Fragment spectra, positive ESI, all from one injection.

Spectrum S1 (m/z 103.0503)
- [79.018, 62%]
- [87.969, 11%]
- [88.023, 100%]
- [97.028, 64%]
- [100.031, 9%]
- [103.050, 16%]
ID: Ion formula probably C3H7N2O2+. Some main peaks are unassigned, so the spectrum may be mixed. Retention time: 6.2 min.

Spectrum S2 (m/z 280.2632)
- [81.069, 18%] C6H9+
- [83.086, 12%] C6H11+
- [95.085, 7%] C7H11+
- [96.087, 8%]
- [109.100, 8%] C8H13+
- [114.091, 6%] C6H12NO+
- [121.097, 6%]
- [123.117, 11%] C9H15+
- [128.106, 11%] C7H14NO+
- [133.101, 9%] C10H13+
- [135.117, 6%] C10H15+
- [137.129, 7%]
- [142.125, 7%]
- [147.115, 6%]
- [156.143, 9%]
- [179.176, 7%]
- [184.169, 8%] C11H22NO+
- [245.224, 24%]
- [246.227, 6%]
- [263.235, 67%] C18H31O+
- [264.234, 13%] C17H30NO+
- [280.262, 100%] precursor
ID: Tentatively the lipid FA 18:2 amide (C18H33NO, [M+H]+). Retention time: 6.2 min.

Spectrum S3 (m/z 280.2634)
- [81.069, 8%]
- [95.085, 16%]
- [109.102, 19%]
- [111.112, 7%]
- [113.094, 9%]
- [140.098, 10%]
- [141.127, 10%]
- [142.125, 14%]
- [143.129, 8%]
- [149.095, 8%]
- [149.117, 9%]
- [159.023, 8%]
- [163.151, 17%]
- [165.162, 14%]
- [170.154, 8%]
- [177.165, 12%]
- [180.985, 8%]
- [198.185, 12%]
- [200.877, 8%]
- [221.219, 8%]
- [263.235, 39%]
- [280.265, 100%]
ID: Tentatively the lipid FA 18:2 amide (C18H33NO, [M+H]+). Retention time: 6.2 min.

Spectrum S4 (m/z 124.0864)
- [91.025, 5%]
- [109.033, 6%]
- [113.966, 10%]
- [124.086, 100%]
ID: Ion formula probably C6H10N3+. This scan alone may not settle the call. Retention time: 6.3 min.

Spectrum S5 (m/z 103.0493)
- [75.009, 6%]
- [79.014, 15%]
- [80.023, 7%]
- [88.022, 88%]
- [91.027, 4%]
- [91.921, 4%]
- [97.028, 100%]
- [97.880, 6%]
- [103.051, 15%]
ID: Ion formula probably C3H7N2O2+. This scan alone may not settle the call. Some main peaks are unassigned, so the spectrum may be mixed. Retention time: 6.3 min.

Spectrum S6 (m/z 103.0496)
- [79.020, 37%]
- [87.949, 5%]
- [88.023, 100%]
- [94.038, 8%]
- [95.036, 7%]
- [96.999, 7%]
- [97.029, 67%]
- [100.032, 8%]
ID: Ion formula probably C3H7N2O2+. This scan alone may not settle the call. Some main peaks are unassigned, so the spectrum may be mixed. Retention time: 6.3 min.

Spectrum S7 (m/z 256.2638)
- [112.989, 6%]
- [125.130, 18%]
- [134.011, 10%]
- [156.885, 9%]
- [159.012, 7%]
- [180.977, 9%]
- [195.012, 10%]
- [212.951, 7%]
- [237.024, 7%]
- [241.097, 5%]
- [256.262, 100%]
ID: Ion formula probably C16H34NO+. Retention time: 6.4 min.

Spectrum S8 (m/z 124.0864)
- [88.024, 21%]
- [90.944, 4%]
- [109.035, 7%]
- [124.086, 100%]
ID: Ion formula probably C6H10N3+. Retention time: 6.4 min.

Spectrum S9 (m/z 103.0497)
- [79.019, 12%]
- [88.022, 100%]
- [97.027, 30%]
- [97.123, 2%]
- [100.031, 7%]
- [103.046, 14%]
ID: Ion formula probably C3H7N2O2+. This scan alone may not settle the call. Some main peaks are unassigned, so the spectrum may be mixed. Retention time: 6.4 min.

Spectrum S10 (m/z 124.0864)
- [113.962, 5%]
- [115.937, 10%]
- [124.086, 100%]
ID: Ion formula probably C6H10N3+. This scan alone may not settle the call. Retention time: 6.5 min.

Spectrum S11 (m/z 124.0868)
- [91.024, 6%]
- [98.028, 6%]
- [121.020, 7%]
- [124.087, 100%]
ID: Ion formula probably C6H10N3+. Retention time: 6.7 min.

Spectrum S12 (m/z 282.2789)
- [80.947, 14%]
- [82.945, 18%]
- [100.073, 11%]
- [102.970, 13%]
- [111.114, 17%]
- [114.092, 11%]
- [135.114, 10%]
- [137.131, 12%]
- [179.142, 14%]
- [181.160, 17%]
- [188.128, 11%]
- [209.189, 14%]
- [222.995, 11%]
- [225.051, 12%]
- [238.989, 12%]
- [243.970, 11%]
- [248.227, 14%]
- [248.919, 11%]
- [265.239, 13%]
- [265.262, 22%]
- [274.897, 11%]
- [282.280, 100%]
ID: Ion formula probably C18H36NO+. Some main peaks are unassigned, so the spectrum may be mixed. Retention time: 6.7 min.

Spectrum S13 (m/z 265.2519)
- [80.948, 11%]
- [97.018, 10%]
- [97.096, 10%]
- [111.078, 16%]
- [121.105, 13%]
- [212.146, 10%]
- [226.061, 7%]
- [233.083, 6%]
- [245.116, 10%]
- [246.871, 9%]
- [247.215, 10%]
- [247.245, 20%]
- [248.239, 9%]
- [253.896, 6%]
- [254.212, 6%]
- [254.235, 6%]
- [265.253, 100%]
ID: Composition C18H33O+; not identified further. This scan alone may not settle the call. Retention time: 6.8 min.

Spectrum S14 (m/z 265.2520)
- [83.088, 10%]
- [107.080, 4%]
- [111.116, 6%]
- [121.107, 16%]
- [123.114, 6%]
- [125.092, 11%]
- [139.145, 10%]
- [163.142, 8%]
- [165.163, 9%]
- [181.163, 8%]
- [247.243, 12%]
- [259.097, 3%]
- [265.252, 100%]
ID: Composition C18H33O+; not identified further. Retention time: 6.8 min.

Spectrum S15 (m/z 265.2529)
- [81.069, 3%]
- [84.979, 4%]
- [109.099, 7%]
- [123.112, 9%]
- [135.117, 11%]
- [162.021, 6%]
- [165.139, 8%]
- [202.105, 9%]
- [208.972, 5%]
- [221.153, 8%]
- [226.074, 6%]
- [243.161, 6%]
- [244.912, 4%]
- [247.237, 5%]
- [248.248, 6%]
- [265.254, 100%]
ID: Ion formula probably C18H33O+. Retention time: 6.9 min.

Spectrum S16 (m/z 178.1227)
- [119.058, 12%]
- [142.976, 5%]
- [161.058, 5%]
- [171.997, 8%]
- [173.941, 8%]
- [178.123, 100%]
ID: Ion formula probably C11H16NO+. Retention time: 7.0 min.

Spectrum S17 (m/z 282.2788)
- [81.069, 1%] C6H9+
- [83.085, 3%] C6H11+
- [95.084, 3%]
- [97.064, 2%] C6H9O+
- [97.101, 6%] C7H13+
- [107.086, 2%] C8H11+
- [109.102, 1%] C8H13+
- [111.080, 2%] C7H11O+
- [111.116, 5%] C8H15+
- [114.091, 3%] C6H12NO+
- [125.095, 1%] C8H13O+
- [125.132, 2%] C9H17+
- [128.104, 2%]
- [135.117, 3%] C10H15+
- [149.131, 2%]
- [163.148, 3%]
- [167.144, 2%] C11H19O+
- [247.242, 3%] C18H31+
- [248.245, 2%]
- [265.252, 10%] C18H33O+
- [266.257, 3%]
- [282.279, 100%] precursor
ID: Tentatively the lipid FA 18:1 amide (C18H35NO, [M+H]+). Retention time: 7.0 min.

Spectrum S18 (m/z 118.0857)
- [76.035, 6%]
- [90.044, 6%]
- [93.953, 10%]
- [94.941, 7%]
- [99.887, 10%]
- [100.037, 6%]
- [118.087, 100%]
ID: Ion formula probably C5H12NO2+. This scan alone may not settle the call. Retention time: 7.1 min.

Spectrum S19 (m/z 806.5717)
- [86.094, 2%]
- [105.109, 2%]
- [121.031, 2%]
- [124.999, 5%] C2H6O4P+
- [146.982, 3%]
- [184.024, 2%]
- [184.044, 4%]
- [184.073, 100%] C5H15NO4P+
- [185.038, 3%]
- [185.076, 12%]
- [186.072, 3%]
- [316.037, 2%]
- [347.953, 2%]
- [367.183, 2%]
- [497.356, 2%]
- [526.666, 2%]
- [527.143, 2%]
- [713.053, 2%]
- [744.627, 2%]
- [745.483, 3%]
- [804.547, 5%]
- [806.562, 20%] precursor
ID: Ion C46H81NO8P+, likely [M+H]+ of C46H80NO8P; structure open. Class: Glycerophospholipids. Retention time: 7.1 min.

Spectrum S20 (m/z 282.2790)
- [81.070, 2%] C6H9+
- [83.085, 4%] C6H11+
- [95.085, 2%] C7H11+
- [97.101, 5%] C7H13+
- [100.075, 3%] C5H10NO+
- [107.084, 2%]
- [109.102, 2%] C8H13+
- [111.116, 4%] C8H15+
- [114.091, 3%] C6H12NO+
- [121.101, 2%] C9H13+
- [125.133, 2%] C9H17+
- [128.106, 5%] C7H14NO+
- [135.116, 4%] C10H15+
- [142.125, 3%]
- [149.130, 3%]
- [156.138, 2%] C9H18NO+
- [184.170, 3%] C11H22NO+
- [191.178, 1%]
- [247.242, 7%] C18H31+
- [265.252, 12%] C18H33O+
- [266.254, 2%]
- [282.280, 100%] precursor
ID: Tentatively the lipid FA 18:1 amide (C18H35NO, [M+H]+). Retention time: 7.1 min.

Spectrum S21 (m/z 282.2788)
- [81.071, 3%] C6H9+
- [83.084, 6%] C6H11+
- [95.084, 4%]
- [97.100, 4%] C7H13+
- [109.101, 3%] C8H13+
- [111.117, 2%] C8H15+
- [114.091, 6%] C6H12NO+
- [121.101, 4%] C9H13+
- [123.116, 3%] C9H15+
- [128.107, 5%] C7H14NO+
- [135.115, 4%]
- [142.122, 3%] C8H16NO+
- [149.131, 2%] C11H17+
- [156.137, 2%]
- [163.152, 2%]
- [212.205, 2%]
- [226.212, 2%]
- [241.271, 2%]
- [247.242, 8%] C18H31+
- [265.252, 12%] C18H33O+
- [266.257, 3%]
- [282.280, 100%] precursor
ID: Tentatively the lipid FA 18:1 amide (C18H35NO, [M+H]+). Retention time: 7.1 min.

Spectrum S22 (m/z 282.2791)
- [81.069, 3%] C6H9+
- [83.085, 3%] C6H11+
- [85.101, 4%] C6H13+
- [95.086, 4%] C7H11+
- [97.065, 3%] C6H9O+
- [97.100, 6%] C7H13+
- [109.102, 6%] C8H13+
- [114.090, 3%] C6H12NO+
- [121.100, 3%] C9H13+
- [128.107, 3%] C7H14NO+
- [135.116, 4%] C10H15+
- [137.136, 2%]
- [139.116, 3%]
- [142.117, 3%]
- [151.149, 2%] C11H19+
- [156.140, 3%] C9H18NO+
- [170.152, 4%]
- [226.214, 2%]
- [247.246, 11%]
- [248.244, 3%]
- [265.252, 11%] C18H33O+
- [282.280, 100%] precursor
ID: Tentatively the lipid FA 18:1 amide (C18H35NO, [M+H]+). Retention time: 7.1 min.

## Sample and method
Organism: Mus musculus
Acquired on: Bruker impact HD (Q-TOF)
Preparation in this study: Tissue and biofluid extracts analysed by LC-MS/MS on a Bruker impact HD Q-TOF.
Study design: Metabolomics of maternal and fetal tissues and biofluids in a mouse maternal immune stimulation (MIA) model at embryonic day 17.5. Dams were injected with saline or poly(I:C), and many organs were sampled to study the fetomaternal metabolome and the microbiome's role.
Sample metadata: time: embryonic day 17.5
Dataset: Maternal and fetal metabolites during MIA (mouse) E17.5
Tags: Microbiome, pregnancy, fetomaternal
